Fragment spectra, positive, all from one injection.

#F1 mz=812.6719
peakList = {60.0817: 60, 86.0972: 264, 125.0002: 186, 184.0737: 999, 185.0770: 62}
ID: Probably SM 42:3;O2, C47H91N2O6P, as [M+H]+. What was isolated is the M+1 isotope of that ion. Estimated probability 0.72. The spectrum may be mixed. It comes off at 6.2 min. Energy setting: 40.

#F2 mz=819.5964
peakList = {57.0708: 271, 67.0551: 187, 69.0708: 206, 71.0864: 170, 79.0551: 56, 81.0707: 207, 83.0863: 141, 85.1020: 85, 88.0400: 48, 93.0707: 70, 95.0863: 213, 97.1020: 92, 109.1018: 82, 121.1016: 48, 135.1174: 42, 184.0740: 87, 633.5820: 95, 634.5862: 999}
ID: Ion formula C44H85NO10P+; adduct and structure open. What was isolated is the M+1 isotope of that ion. Estimated probability 0.97. It comes off at 6.3 min. Energy setting: 40.

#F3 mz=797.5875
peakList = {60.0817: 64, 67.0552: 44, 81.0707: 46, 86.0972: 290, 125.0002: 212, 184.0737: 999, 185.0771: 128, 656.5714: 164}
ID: Ion formula C45H83NO8P+; adduct and structure open. What was isolated is the M+1 isotope of that ion. Estimated probability 0.93. The spectrum may be mixed. It comes off at 6.3 min. Energy setting: 40.

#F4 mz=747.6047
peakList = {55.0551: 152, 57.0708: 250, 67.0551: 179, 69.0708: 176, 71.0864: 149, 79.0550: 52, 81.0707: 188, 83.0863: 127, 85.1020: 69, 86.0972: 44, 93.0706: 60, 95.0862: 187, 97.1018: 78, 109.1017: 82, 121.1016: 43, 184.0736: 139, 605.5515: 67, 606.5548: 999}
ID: Low-mass fragments fit 109.1017 C8H13+, 97.1018 C7H13+, 95.0862 C7H11+, 93.0706 C7H9+, 85.1020 C6H13+, 83.0863 C6H11+, 81.0707 C6H9+, 79.0550 C6H7+, 71.0864 C5H11+, 69.0708 C5H9+, 67.0551 C5H7+. The spectrum may be mixed. It comes off at 6.5 min. Energy setting: 40.

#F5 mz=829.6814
peakList = {60.0817: (58, "C3H10N+"), 86.0972: (267, "C5H12N+"), 125.0002: (194, "C2H6O4P+"), 184.0736: (999, "C5H15NO4P+")}
ID: Ion formula probably C47H94N2O7P+. Estimated probability 0.64. It comes off at 6.7 min. Energy setting: 40.

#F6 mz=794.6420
peakList = {60.0817: (62, "C3H10N+"), 86.0972: (290, "C5H12N+"), 125.0002: (196, "C2H6O4P+"), 184.0737: (999, "C5H15NO4P+"), 262.2532: 56}
ID: Ion formula probably C47H89NO6P+. Another ion of the same compound would help confirm this. Estimated probability 0.69. It comes off at 6.8 min. Energy setting: 40.

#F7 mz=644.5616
peakList = {55.0553: (313, "C4H7+"), 57.0344: (575, "C3H5O+"), 57.0708: (897, "C4H9+"), 67.0551: (764, "C5H7+"), 71.0864: (717, "C5H11+"), 75.0449: (419, "C3H7O2+"), 79.0552: (728, "C6H7+"), 81.0708: (569, "C6H9+"), 85.1020: (408, "C6H13+"), 91.0550: (999, "C7H7+"), 93.0708: (620, "C7H9+"), 95.0863: (424, "C7H11+"), 105.0707: (427, "C8H9+"), 107.0863: (403, "C8H11+"), 109.1019: (280, "C8H13+"), 117.0707: (384, "C9H9+"), 119.0862: (409, "C9H11+"), 129.0707: (330, "C10H9+"), 131.0860: (604, "C10H11+"), 133.1016: (364, "C10H13+"), 143.0864: (236, "C11H11+"), 145.1017: (430, "C11H13+"), 159.1175: (239, "C12H15+"), 169.1017: (244, "C13H13+"), 293.2265: 345, 301.7916: 552, 311.2364: 469, 385.2728: 535}
ID: Ion formula probably C41H74NO4+. It comes off at 6.8 min. Energy setting: 40.

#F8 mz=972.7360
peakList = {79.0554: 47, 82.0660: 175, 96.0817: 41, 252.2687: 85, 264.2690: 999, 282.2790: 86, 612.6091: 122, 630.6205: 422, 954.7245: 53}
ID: Ion formula C54H102NO13+; adduct and structure open. It comes off at 6.9 min. Energy setting: 40.

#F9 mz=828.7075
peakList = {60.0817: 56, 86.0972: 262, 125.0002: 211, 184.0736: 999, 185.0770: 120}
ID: Low-mass fragments fit 86.0972 C5H12N+, 60.0817 C3H10N+. It comes off at 7.1 min. Energy setting: 40.

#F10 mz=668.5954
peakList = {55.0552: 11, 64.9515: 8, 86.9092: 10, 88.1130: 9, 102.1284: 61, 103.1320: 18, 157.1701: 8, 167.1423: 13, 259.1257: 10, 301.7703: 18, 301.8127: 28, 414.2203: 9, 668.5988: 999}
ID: Ion formula C42H79NNaO3+; adduct and structure open. Another ion of the same compound would help confirm this. It comes off at 7.2 min. Energy setting: 40.

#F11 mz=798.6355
peakList = {56.0505: (131, "C3H6N+"), 57.0344: (164, "C3H5O+"), 57.0708: (713, "C4H9+"), 67.0553: (86, "C5H7+"), 69.0709: (88, "C5H9+"), 71.0739: 203, 71.0864: (521, "C5H11+"), 81.0709: (55, "C6H9+"), 82.0659: (216, "C5H8N+"), 83.0864: (61, "C6H11+"), 85.1021: (263, "C6H13+"), 86.0972: (999, "C5H12N+"), 95.0865: (87, "C7H11+"), 125.0005: 114, 146.9821: (393, "C2H5NaO4P+"), 184.0737: 600, 185.0767: 65, 252.2695: (49, "C17H34N+"), 264.2693: (444, "C18H34N+"), 265.2724: 432, 266.2769: 133, 301.8040: 129, 593.5891: (155, "C39H77O3+"), 615.5694: 43, 617.6099: 45, 618.6104: 168, 739.5635: (495, "C41H81NaO7P+ loss of C3H9N"), 798.6356: (369, "C44H90NNaO7P+ precursor")}
ID: Tentatively the lipid PC O-36:0 (C44H90NO7P, [M+Na]+). Another ion of the same compound would help confirm this. Estimated probability 0.69. It comes off at 7.3 min. Energy setting: 40.

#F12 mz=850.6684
peakList = {60.0817: (54, "C3H10N+"), 71.0740: 45, 86.0972: (370, "C5H12N+"), 125.0002: 197, 146.9818: (49, "C2H5NaO4P+"), 184.0736: 999, 791.5933: 41, 850.6718: (43, "C48H94NNaO7P+ precursor")}
ID: Ion formula probably C48H94NNaO7P+. Estimated probability 0.78. It comes off at 7.3 min. Energy setting: 40.

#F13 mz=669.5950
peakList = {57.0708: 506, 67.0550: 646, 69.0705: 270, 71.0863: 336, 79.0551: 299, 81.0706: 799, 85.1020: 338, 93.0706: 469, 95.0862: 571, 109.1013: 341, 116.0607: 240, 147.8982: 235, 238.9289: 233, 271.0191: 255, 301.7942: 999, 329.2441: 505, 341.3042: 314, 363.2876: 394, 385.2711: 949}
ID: Low-mass fragments fit 95.0862 C7H11+, 93.0706 C7H9+, 85.1020 C6H13+, 81.0706 C6H9+, 79.0551 C6H7+, 71.0863 C5H11+, 69.0705 C5H9+, 67.0550 C5H7+. The spectrum may be mixed. It comes off at 7.4 min. Energy setting: 40.

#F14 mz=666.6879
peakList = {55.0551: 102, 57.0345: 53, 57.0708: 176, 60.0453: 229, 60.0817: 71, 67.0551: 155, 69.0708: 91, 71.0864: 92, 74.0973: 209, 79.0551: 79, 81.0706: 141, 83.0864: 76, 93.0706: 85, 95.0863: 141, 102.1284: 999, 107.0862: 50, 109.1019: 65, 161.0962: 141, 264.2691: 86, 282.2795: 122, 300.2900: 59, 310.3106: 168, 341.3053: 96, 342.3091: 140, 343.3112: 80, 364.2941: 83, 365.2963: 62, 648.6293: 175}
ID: Low-mass fragments fit 109.1019 C8H13+, 107.0862 C8H11+, 102.1284 C6H16N+, 95.0863 C7H11+, 93.0706 C7H9+, 83.0864 C6H11+, 81.0706 C6H9+, 79.0551 C6H7+, 74.0973 C4H12N+, 71.0864 C5H11+, 69.0708 C5H9+, 67.0551 C5H7+. Ranked ion formulas (unconfirmed): C42H88N3O2+ (54% of fragment height). The spectrum may be mixed. It comes off at 7.4 min. Energy setting: 40.

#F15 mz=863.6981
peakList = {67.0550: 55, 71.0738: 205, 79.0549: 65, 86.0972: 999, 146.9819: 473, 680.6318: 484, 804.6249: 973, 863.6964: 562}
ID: Low-mass fragments fit 86.0972 C5H12N+, 79.0549 C6H7+, 67.0550 C5H7+. It comes off at 7.5 min. Energy setting: 40.

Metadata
Source: Homo sapiens; Rickettsia parkeri
Mass spectrometer: Thermo Q Exactive HF hybrid Orbitrap
Sample: time: 4 days; material: A549 cells; treatment: Rickettsia parkeri infection; strain: A549
Project: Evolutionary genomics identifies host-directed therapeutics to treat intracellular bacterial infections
